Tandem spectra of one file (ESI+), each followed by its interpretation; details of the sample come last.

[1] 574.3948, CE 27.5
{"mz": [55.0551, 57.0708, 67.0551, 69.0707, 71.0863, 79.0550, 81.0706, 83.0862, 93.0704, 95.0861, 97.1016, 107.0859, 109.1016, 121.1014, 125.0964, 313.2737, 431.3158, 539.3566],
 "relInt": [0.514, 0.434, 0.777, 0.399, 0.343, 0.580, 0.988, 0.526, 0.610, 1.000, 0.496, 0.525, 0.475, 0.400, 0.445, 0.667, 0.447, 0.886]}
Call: Tentative composition C30H56NO9+.
Peak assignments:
55.0551: C4H7+
57.0708: C4H9+
67.0551: C5H7+
69.0707: C5H9+
71.0863: C5H11+
79.0550: C6H7+
81.0706: C6H9+
83.0862: C6H11+
93.0704: C7H9+
95.0861: C7H11+
97.1016: C7H13+
107.0859: C8H11+
109.1016: C8H13+
121.1014: C9H13+
125.0964: C8H13O+
313.2737: C19H37O3+
431.3158: C27H43O4+ (loss of C3H13NO5)
539.3566: C30H51O8+ (loss of H2O + NH3)

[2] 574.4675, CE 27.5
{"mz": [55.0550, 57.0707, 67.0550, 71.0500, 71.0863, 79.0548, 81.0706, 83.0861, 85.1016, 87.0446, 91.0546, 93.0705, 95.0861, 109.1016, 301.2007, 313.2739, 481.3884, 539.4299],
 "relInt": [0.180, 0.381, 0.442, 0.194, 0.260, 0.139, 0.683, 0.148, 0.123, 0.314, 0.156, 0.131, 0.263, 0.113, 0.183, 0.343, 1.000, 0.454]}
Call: Tentative composition C32H64NO7+.
Peak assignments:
55.0550: C4H7+
57.0707: C4H9+
67.0550: C5H7+
71.0500: C4H7O+
71.0863: C5H11+
79.0548: C6H7+
81.0706: C6H9+
83.0861: C6H11+
85.1016: C6H13+
87.0446: C4H7O2+
91.0546: C7H7+
93.0705: C7H9+
95.0861: C7H11+
109.1016: C8H13+
301.2007: C16H29O5+
313.2739: C19H37O3+
481.3884: C29H53O5+ (loss of C3H11NO2)
539.4299: C32H59O6+ (loss of H2O + NH3)

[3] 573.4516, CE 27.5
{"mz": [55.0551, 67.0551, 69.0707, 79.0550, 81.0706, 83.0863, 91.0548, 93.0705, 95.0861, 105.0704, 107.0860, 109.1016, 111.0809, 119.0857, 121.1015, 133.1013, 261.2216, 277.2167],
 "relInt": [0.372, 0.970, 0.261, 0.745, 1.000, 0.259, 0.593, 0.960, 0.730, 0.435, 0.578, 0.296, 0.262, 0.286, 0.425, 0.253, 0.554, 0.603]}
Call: Fragments with one fitting formula: 133.1013 C10H13+, 121.1015 C9H13+, 119.0857 C9H11+, 111.0809 C7H11O+, 109.1016 C8H13+, 107.0860 C8H11+, 105.0704 C8H9+, 95.0861 C7H11+, 93.0705 C7H9+, 91.0548 C7H7+, 81.0706 C6H9+. Possible markers: 91.0548 (benzyl or tropylium).

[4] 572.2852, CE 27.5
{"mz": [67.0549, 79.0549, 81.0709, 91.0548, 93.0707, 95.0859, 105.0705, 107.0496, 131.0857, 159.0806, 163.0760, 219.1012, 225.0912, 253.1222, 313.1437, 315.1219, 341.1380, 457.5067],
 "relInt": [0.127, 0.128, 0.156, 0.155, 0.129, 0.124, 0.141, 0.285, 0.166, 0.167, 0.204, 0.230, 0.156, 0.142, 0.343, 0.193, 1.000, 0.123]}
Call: Tentative formulas, best first: C31H42NO9+ 0.69. Under C31H42NO9+: assigned ions: 341.1380 C20H21O5+, 313.1437 C19H21O4+, 253.1222 C17H17O2+, 225.0912 C15H13O2+, 219.1012 C13H15O3+, 163.0760 C10H11O2+, 159.0806 C11H11O+, 131.0857 C10H11+, 107.0496 C7H7O+, 105.0705 C8H9+, 95.0859 C7H11+, 93.0707 C7H9+, 91.0548 C7H7+, 81.0709 C6H9+, 79.0549 C6H7+, 67.0549 C5H7+.

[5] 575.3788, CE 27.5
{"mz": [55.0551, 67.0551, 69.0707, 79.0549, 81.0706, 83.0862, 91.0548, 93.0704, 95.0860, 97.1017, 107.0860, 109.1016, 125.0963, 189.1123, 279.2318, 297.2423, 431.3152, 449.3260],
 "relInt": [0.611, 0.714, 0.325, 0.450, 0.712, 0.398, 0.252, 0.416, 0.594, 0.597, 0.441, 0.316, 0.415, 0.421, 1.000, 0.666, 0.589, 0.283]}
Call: Tentative composition C30H55O10+.
Peak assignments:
55.0551: C4H7+
67.0551: C5H7+
69.0707: C5H9+
79.0549: C6H7+
81.0706: C6H9+
83.0862: C6H11+
91.0548: C7H7+
93.0704: C7H9+
95.0860: C7H11+
97.1017: C7H13+
107.0860: C8H11+
109.1016: C8H13+
125.0963: C8H13O+
189.1123: C9H17O4+
279.2318: C18H31O2+
297.2423: C18H33O3+
431.3152: C27H43O4+ (loss of C3H12O6)
449.3260: C27H45O5+ (loss of C3H10O5)

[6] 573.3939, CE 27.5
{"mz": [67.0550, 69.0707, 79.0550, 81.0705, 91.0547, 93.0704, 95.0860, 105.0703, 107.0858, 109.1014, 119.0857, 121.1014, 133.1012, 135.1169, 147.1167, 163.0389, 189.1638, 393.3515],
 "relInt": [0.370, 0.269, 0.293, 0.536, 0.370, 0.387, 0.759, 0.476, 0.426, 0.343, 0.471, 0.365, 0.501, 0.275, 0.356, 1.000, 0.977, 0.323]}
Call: Tentative formulas, best first: C38H53O4+ 0.72. Under C38H53O4+: assigned ions: 393.3515 C29H45+, 189.1638 C14H21+, 163.0389 C9H7O3+, 147.1167 C11H15+, 135.1169 C10H15+, 133.1012 C10H13+, 121.1014 C9H13+, 119.0857 C9H11+, 109.1014 C8H13+, 107.0858 C8H11+, 105.0703 C8H9+, 95.0860 C7H11+, 93.0704 C7H9+, 91.0547 C7H7+, 81.0705 C6H9+, 79.0550 C6H7+, 69.0707 C5H9+, 67.0550 C5H7+.

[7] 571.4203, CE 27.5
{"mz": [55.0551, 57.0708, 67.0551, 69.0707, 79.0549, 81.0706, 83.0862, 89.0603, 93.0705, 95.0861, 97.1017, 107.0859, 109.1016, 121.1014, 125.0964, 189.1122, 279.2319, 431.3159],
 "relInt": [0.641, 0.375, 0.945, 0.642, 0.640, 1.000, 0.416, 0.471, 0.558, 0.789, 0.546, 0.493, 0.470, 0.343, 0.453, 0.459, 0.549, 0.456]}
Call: Fragments with one fitting formula: 125.0964 C8H13O+, 121.1014 C9H13+, 109.1016 C8H13+, 107.0859 C8H11+, 97.1017 C7H13+, 95.0861 C7H11+, 93.0705 C7H9+, 89.0603 C4H9O2+, 83.0862 C6H11+, 79.0549 C6H7+. Possible markers: 89.0603 (polyethylene glycol unit).

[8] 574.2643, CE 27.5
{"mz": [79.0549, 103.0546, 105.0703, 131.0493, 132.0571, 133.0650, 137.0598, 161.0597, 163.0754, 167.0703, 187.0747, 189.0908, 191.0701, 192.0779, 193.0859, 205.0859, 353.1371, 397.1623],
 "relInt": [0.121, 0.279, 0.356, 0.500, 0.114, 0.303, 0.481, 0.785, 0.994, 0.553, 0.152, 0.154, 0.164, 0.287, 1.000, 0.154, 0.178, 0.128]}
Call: Tentative composition C30H40NO10+.
Peak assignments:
79.0549: C6H7+
103.0546: C8H7+
105.0703: C8H9+
131.0493: C9H7O+
132.0571: C9H8O+•
133.0650: C9H9O+
137.0598: C8H9O2+
161.0597: C10H9O2+
163.0754: C10H11O2+
167.0703: C9H11O3+
187.0747: C12H11O2+
189.0908: C12H13O2+
191.0701: C11H11O3+
192.0779: C11H12O3+•
193.0859: C11H13O3+
205.0859: C12H13O3+

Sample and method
Study organism: Callistemon rigidus
Mass spectrometer: Q Exactive
Data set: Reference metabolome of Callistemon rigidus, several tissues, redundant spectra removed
